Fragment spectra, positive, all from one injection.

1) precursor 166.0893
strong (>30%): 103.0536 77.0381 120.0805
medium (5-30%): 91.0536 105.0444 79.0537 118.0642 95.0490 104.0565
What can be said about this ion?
Tentatively Phenylalanine, NC(Cc1ccccc1)C(=O)O or a related isomer (C9H11NO2, [M+H]+). Confidence 0.52. RT 1.0 min.
Peak assignments: 77.0381 C6H5+ loss of C3H7NO2; 79.0537 C6H7+ loss of C3H5NO2; 91.0536 C7H7+ loss of C2H5NO2; 95.0490 C6H7O+ loss of C3H5NO; 103.0536 C8H7+ loss of CH5NO2; 118.0642 C8H8N+ loss of CH4O2; 120.0805 C8H10N+ loss of CH2O2
Possible structures for C9H11NO2 [M+H]+ (probability): Phenylalanine, NC(Cc1ccccc1)C(=O)O (0.34); other (0.66)

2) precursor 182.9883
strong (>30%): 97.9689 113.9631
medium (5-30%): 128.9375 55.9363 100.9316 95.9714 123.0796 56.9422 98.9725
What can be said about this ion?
Reads as inorganic or metal-containing ion. Confidence 0.80. RT 1.1 min.

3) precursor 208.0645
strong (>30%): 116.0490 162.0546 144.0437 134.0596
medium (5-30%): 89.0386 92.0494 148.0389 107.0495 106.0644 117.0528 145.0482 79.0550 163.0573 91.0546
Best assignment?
Likely formula C7H13NO4S ([M+H]+, ion C7H14NO4S+). RT 2.9 min.

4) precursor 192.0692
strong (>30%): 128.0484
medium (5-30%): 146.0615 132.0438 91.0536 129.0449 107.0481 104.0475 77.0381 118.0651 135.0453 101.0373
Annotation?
Reads as calcium adduct ion (CaC7H12N4+). Confidence 0.59. RT 3.3 min.

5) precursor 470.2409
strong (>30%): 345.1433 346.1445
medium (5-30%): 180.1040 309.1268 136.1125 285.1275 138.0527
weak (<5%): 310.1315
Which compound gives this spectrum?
Ion formula probably C20H40NO9S+. This ion alone may not settle the call. Confidence 0.61. RT 4.6 min.
Peak assignments: 180.1040 C7H18NO2S+; 310.1315 C12H24NO6S+

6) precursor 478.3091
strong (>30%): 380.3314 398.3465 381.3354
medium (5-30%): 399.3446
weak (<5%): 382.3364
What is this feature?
Ion formula probably C27H45NO4P+. This scan alone may not settle the call. Confidence 0.71. RT 4.8 min.
Peak assignments: 380.3314 C27H42N+ loss of H3PO4

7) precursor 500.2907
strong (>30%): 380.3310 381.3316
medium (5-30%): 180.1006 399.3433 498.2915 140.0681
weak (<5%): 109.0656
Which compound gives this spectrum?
Ion formula probably C27H44NNaO4P+. This ion alone may not settle the call. Confidence 0.71. RT 4.8 min.
Peak assignments: 109.0656 C7H9O+; 380.3310 C25H43NNa+

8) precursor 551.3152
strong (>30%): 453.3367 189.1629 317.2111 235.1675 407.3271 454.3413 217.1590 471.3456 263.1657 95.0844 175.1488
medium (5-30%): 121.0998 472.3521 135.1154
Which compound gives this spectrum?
Likely formula C30H47O7P ([M+H]+, ion C30H48O7P+). Class: Prenol lipids. Confidence 0.76. RT 6.0 min.
Peak assignments: 95.0844 C7H11+; 121.0998 C9H13+; 135.1154 C10H15+; 175.1488 C13H19+; 189.1629 C14H21+; 217.1590 C15H21O+; 235.1675 C15H23O2+; 263.1657 C16H23O3+; 317.2111 C20H29O3+; 407.3271 C29H43O+; 453.3367 C30H45O3+ loss of H3PO4; 471.3456 C30H47O4+ loss of HPO3
Possible structures for C30H47O7P [M+H]+ (probability): CC1(C(=O)O)CCC2(C)CCC3(C)C(=CC(=O)C4C5(C)CCC(OP(=O)(O)O)C(C)(C)C5CCC43C)C2C1 (0.44); other (0.56)

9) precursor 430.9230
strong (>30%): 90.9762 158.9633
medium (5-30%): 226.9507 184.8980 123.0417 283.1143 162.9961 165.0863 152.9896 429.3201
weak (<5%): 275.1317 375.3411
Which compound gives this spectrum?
Reads as inorganic or metal-containing ion. This scan alone may not settle the call. Confidence 0.72. RT 10.5 min.

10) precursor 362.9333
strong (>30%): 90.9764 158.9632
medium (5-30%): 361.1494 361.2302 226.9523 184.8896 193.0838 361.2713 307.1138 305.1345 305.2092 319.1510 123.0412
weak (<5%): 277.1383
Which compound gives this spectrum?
Reads as inorganic or metal-containing ion. This scan alone may not settle the call. Confidence 0.64. RT 10.6 min.

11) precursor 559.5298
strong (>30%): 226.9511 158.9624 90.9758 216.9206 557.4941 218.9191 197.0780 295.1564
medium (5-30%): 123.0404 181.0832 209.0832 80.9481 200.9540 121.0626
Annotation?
Reads as inorganic or metal-containing ion. This scan alone may not settle the call. Confidence 0.74. RT 10.9 min.

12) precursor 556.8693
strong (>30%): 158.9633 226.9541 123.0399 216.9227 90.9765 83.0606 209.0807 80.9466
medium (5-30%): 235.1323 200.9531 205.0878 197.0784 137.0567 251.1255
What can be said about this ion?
Reads as inorganic or metal-containing ion. This scan alone may not settle the call. Confidence 0.73. RT 10.9 min.

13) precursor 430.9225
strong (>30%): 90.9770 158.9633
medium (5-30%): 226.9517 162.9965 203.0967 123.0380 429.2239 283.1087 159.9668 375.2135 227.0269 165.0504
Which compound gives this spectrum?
Reads as inorganic or metal-containing ion. Confidence 0.80. RT 11.0 min.

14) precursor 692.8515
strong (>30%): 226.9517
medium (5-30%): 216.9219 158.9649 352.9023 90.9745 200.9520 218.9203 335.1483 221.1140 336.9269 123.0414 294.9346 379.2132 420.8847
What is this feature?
Reads as inorganic or metal-containing ion. Confidence 0.80. RT 11.0 min.

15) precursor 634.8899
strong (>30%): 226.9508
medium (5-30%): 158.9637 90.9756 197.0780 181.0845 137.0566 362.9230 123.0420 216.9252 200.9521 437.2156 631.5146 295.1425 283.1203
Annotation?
Reads as inorganic or metal-containing ion. Confidence 0.80. RT 11.1 min.

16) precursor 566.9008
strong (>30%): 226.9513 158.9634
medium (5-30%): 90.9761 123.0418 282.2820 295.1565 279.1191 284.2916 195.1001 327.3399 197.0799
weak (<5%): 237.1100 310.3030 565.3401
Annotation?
Reads as inorganic or metal-containing ion. Confidence 0.80. RT 11.2 min.

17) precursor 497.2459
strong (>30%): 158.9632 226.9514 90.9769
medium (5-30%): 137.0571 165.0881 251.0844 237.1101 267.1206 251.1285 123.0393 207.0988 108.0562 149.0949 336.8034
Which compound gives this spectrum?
Reads as magnesium adduct ion (MgC18H39N3O11+). Confidence 0.54. RT 11.3 min.

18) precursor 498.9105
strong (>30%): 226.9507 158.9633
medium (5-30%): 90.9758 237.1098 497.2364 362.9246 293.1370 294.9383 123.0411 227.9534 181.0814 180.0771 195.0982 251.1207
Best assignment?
Reads as inorganic or metal-containing ion. This scan alone may not settle the call. Confidence 0.52. RT 11.4 min.

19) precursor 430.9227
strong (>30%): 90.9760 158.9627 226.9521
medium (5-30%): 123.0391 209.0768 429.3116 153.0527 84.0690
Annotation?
Reads as inorganic or metal-containing ion. Confidence 0.80. RT 11.5 min.

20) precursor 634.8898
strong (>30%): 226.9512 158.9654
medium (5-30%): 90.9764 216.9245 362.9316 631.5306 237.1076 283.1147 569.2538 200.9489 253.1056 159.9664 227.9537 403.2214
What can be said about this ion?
Reads as inorganic or metal-containing ion. This scan alone may not settle the call. Confidence 0.78. RT 11.6 min.

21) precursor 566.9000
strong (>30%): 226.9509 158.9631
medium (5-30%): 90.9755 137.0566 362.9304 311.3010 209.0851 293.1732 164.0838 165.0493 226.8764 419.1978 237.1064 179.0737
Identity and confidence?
Reads as inorganic or metal-containing ion. Confidence 0.80. RT 11.7 min.

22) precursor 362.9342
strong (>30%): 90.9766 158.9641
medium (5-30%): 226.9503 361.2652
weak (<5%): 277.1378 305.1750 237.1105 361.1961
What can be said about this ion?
Reads as inorganic or metal-containing ion. Confidence 0.80. RT 11.7 min.

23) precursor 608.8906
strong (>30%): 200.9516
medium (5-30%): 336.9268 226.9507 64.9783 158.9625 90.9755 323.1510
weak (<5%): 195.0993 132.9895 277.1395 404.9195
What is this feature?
Reads as inorganic or metal-containing ion. Confidence 0.80. RT 11.7 min.

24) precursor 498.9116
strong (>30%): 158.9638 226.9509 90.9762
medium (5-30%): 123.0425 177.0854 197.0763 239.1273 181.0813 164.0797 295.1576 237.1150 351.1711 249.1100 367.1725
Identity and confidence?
Reads as inorganic or metal-containing ion. Confidence 0.80. RT 11.9 min.

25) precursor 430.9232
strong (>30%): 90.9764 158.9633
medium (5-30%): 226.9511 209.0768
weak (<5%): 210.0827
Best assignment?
Reads as inorganic or metal-containing ion. Confidence 0.80. RT 12.0 min.

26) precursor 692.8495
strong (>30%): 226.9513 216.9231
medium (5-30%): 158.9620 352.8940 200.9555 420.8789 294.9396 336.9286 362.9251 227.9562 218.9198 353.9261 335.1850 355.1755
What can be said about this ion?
Reads as inorganic or metal-containing ion. Confidence 0.80. RT 12.1 min.

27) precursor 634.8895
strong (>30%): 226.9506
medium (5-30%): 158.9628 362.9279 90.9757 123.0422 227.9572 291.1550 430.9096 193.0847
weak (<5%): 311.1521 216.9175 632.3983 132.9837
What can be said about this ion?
Reads as inorganic or metal-containing ion. Confidence 0.80. RT 12.1 min.

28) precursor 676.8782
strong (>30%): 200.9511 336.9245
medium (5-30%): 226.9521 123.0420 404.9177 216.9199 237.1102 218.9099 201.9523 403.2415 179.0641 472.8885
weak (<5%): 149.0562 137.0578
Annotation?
Reads as inorganic or metal-containing ion. Confidence 0.80. RT 12.1 min.

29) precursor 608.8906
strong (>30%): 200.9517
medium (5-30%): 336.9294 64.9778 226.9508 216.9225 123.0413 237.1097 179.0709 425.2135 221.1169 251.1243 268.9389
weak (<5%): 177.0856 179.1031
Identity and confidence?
Reads as inorganic or metal-containing ion. This scan alone may not settle the call. Confidence 0.77. RT 12.3 min.

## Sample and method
Organism or sample type: Homo sapiens
Acquired on: maXis
Study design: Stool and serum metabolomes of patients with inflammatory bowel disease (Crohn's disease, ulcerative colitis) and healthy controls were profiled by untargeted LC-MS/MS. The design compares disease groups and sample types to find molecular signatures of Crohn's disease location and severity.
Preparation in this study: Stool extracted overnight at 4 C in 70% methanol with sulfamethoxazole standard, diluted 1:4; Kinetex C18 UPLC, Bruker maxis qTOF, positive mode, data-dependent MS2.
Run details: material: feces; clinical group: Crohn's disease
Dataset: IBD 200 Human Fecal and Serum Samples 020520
